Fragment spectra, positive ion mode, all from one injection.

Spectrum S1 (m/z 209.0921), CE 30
209.0935, 100 (C10H13N2O3+ (precursor)); 163.0877, 87 (C9H11N2O+ (CH2O2 lost)); 150.0797, 69 (C8H10N2O+•); 125.0433, 44; 124.0400, 40 (C6H6NO2+ (C4H7NO lost)); 181.0982, 32 (C9H13N2O2+ (CO lost)); 194.0698, 32 (C9H10N2O3+•); 163.0959, 25; 70.0655, 24 (C4H8N+); 191.0911, 22
Identity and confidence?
Ion C10H13N2O3+, likely [M+H]+ of C10H12N2O3; structure open. Estimated probability 0.83.

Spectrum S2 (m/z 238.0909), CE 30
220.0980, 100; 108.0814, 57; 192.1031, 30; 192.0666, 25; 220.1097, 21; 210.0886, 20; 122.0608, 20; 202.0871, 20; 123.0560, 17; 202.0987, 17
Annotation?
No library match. No confident formula. Small ions: 122.0608 C7H8NO+, 108.0814 C7H10N+.

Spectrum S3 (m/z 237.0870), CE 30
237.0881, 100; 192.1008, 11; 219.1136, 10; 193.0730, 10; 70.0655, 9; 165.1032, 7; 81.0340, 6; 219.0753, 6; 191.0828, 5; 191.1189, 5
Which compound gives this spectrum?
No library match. No confident formula. Neutral losses: CH2O2 to 191.0828. Small ions: 165.1032 C9H13N2O+, 81.0340 C5H5O+, 70.0655 C4H8N+. Often a marker: 70.0655 (proline immonium); isomers are possible.

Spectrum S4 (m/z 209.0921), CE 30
209.0933, 100 (C10H13N2O3+ (precursor)); 163.0877, 90 (C9H11N2O+ (CH2O2 lost)); 150.0797, 65 (C8H10N2O+•); 125.0434, 59; 181.0983, 54 (C9H13N2O2+ (CO lost)); 124.0400, 52 (C6H6NO2+ (C4H7NO lost)); 70.0656, 39 (C4H8N+); 194.0699, 34 (C9H10N2O3+•); 163.0959, 26; 191.0916, 22
What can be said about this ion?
Ion C10H13N2O3+, likely [M+H]+ of C10H12N2O3; structure open. Estimated probability 0.83.

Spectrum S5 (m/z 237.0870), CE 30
237.0881, 100 (C11H13N2O4+ (precursor)); 219.1139, 12; 192.1009, 12; 81.0341, 11 (C5H5O+); 70.0656, 9 (C4H8N+); 193.0729, 9; 191.0829, 9 (C10H11N2O2+ (CH2O2 lost)); 165.1034, 7 (C9H13N2O+ (C2O3 lost)); 219.0780, 7 (C11H11N2O3+ (H2O lost)); 82.0373, 6
What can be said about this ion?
Best ion formula, uncertain: C11H13N2O4+. The call may need more than this one scan. Estimated probability 0.52.

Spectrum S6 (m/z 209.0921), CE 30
209.0936, 100 (C10H13N2O3+ (precursor)); 163.0877, 89 (C9H11N2O+ (CH2O2 lost)); 150.0797, 72 (C8H10N2O+•); 181.0983, 40 (C9H13N2O2+ (CO lost)); 125.0434, 37; 124.0401, 35 (C6H6NO2+ (C4H7NO lost)); 194.0698, 34 (C9H10N2O3+•); 70.0656, 24 (C4H8N+); 163.0959, 23; 149.0720, 16 (C8H9N2O+ (C2H4O2 lost))
Which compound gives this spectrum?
Ion C10H13N2O3+, likely [M+H]+ of C10H12N2O3; structure open. Estimated probability 0.83.

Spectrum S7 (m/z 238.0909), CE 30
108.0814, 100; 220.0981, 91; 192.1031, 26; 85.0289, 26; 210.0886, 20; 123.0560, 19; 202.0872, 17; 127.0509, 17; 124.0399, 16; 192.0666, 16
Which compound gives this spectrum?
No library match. No confident formula. Small ions: 127.0509 C5H7N2O2+, 124.0399 C6H6NO2+, 108.0814 C7H10N+, 85.0289 C4H5O2+.

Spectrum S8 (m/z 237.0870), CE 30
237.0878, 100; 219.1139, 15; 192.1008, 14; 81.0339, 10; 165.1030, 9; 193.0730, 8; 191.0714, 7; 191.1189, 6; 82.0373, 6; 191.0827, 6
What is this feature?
Best ion formula, uncertain: C11H13N2O4+. The call may need more than this one scan.

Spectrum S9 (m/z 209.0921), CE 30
209.0934, 100 (C10H13N2O3+ (precursor)); 163.0877, 85 (C9H11N2O+ (CH2O2 lost)); 150.0797, 73 (C8H10N2O+•); 125.0433, 55; 181.0983, 50 (C9H13N2O2+ (CO lost)); 124.0400, 48 (C6H6NO2+ (C4H7NO lost)); 194.0698, 35 (C9H10N2O3+•); 70.0656, 35 (C4H8N+); 163.0959, 24; 191.0912, 21
What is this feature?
Ion C10H13N2O3+, likely [M+H]+ of C10H12N2O3; structure open. Estimated probability 0.76.

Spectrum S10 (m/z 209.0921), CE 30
209.0934, 100 (C10H13N2O3+ (precursor)); 163.0877, 84 (C9H11N2O+ (CH2O2 lost)); 150.0797, 64 (C8H10N2O+•); 125.0433, 59; 124.0400, 49 (C6H6NO2+ (C4H7NO lost)); 181.0982, 36 (C9H13N2O2+ (CO lost)); 163.0959, 32; 194.0698, 32 (C9H10N2O3+•); 191.0912, 29; 70.0656, 26 (C4H8N+)
What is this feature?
Ion C10H13N2O3+, likely [M+H]+ of C10H12N2O3; structure open. Estimated probability 0.76.

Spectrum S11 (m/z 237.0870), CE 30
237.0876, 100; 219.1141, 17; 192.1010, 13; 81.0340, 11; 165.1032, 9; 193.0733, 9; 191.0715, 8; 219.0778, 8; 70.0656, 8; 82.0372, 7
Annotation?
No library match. No confident formula. Neutral losses: H2O to 219.0778. Small ions: 165.1032 C9H13N2O+, 81.0340 C5H5O+, 70.0656 C4H8N+. Often a marker: 70.0656 (proline immonium); isomers are possible.

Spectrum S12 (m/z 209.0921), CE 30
209.0930, 100 (C10H13N2O3+ (precursor)); 163.0877, 89 (C9H11N2O+ (CH2O2 lost)); 125.0433, 83; 124.0400, 77 (C6H6NO2+ (C4H7NO lost)); 150.0797, 66 (C8H10N2O+•); 181.0982, 65 (C9H13N2O2+ (CO lost)); 70.0655, 48 (C4H8N+); 194.0697, 32 (C9H10N2O3+•); 163.0959, 30; 191.0914, 27
What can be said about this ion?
Ion C10H13N2O3+, likely [M+H]+ of C10H12N2O3; structure open. Estimated probability 0.83.

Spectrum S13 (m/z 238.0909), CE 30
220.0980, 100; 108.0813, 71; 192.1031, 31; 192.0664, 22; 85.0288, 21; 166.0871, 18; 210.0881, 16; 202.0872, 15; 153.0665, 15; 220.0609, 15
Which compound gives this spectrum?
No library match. No confident formula. Small ions: 166.0871 C9H12NO2+, 108.0813 C7H10N+, 85.0288 C4H5O2+.

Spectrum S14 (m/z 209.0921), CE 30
209.0931, 100 (C10H13N2O3+ (precursor)); 163.0877, 82 (C9H11N2O+ (CH2O2 lost)); 125.0433, 67; 150.0797, 63 (C8H10N2O+•); 181.0983, 59 (C9H13N2O2+ (CO lost)); 124.0400, 58 (C6H6NO2+ (C4H7NO lost)); 70.0656, 39 (C4H8N+); 194.0698, 29 (C9H10N2O3+•); 191.0914, 24; 163.0959, 22
Which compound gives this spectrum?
Ion C10H13N2O3+, likely [M+H]+ of C10H12N2O3; structure open. Estimated probability 0.83.

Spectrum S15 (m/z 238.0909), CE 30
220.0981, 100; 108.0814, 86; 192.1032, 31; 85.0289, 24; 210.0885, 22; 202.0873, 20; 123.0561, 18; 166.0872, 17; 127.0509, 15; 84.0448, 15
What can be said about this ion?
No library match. No confident formula. Small ions: 166.0872 C9H12NO2+, 127.0509 C5H7N2O2+, 108.0814 C7H10N+, 85.0289 C4H5O2+, 84.0448 C4H6NO+. Often a marker: 84.0448 (glutamate or glutamine fragment); isomers are possible.

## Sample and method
MS platform: Thermo Orbitrap Exploris 480
Study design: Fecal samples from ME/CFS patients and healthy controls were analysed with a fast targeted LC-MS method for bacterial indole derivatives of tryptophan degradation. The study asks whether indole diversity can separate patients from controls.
Material: feces
Extract: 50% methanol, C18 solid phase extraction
Clinical group: healthy control
This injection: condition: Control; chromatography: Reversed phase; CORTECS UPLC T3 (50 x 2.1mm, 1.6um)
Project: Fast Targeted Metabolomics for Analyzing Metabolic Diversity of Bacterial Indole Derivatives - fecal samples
